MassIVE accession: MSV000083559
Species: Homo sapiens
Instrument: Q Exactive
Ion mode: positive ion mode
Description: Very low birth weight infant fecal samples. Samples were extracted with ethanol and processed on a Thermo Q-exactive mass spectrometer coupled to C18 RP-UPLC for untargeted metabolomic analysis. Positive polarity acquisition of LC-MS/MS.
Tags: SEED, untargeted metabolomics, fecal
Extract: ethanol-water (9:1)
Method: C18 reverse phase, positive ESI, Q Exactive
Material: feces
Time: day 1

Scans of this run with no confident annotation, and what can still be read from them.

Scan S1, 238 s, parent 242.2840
242.2843 999 C16H36N+ precursor
57.0704 444 C4H9+ loss of C12H27N
200.2010 380
71.0859 351 C5H11+ loss of C11H25N
85.1014 181 C6H13+ loss of C10H23N
95.0856 136
81.0702 88
201.2044 82
69.0703 71 C5H9+ loss of C11H27N
83.0858 66 C6H11+ loss of C10H25N
121.1012 57
97.1015 56 C7H13+ loss of C9H23N
109.1012 55
123.1168 45
59.0496 45
55.0548 44 C4H7+ loss of C12H29N
67.0546 44
107.0855 44
125.0960 43
99.0803 34
189.1636 32
119.0856 21
What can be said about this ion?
The ion is C16H36N+. This scan alone may not settle the call.

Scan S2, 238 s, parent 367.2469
367.2462 999 C21H35O5+ precursor
149.0597 175 C9H9O2+
209.0581 108
265.1200 97
267.1590 86 C15H23O4+ loss of C6H12O
138.0552 81
101.0235 80 C4H5O3+
109.1012 76 C8H13+
199.1697 73 C12H23O2+ loss of C9H12O3
197.0782 73
123.0807 66 C8H11O+
95.0857 63 C7H11+
121.1013 55 C9H13+
93.0699 54 C7H9+
81.0702 53 C6H9+
151.1120 46 C10H15O+
209.1174 46 C12H17O3+ loss of C9H18O2
99.0441 45 C5H7O2+
99.0804 44 C6H11O+
127.1119 42 C8H15O+
163.0753 40 C10H11O2+
149.0960 39 C10H13O+
What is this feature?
Tentatively the lipid MG 18:4;O (C21H34O5, [M+H]+). This scan alone may not settle the call.

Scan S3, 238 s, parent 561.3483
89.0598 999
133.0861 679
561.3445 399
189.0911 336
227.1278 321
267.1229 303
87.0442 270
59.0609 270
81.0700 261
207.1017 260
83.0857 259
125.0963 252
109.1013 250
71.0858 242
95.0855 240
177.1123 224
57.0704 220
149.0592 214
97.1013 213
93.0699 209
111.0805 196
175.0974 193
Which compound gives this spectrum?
Small ions: 133.0861 C6H13O3+, 125.0963 C8H13O+, 111.0805 C7H11O+, 109.1013 C8H13+, 97.1013 C7H13+, 95.0855 C7H11+, 93.0699 C7H9+, 89.0598 C4H9O2+, 87.0442 C4H7O2+, 83.0857 C6H11+, 81.0700 C6H9+, 71.0858 C5H11+, 59.0609 C2H7N2+, 57.0704 C4H9+. Often a marker: 133.0861 (polyethylene glycol unit), 89.0598 (polyethylene glycol unit); isomers are possible. Candidate ion formulas, none certain: C25H53O13+ (95% of fragment height).
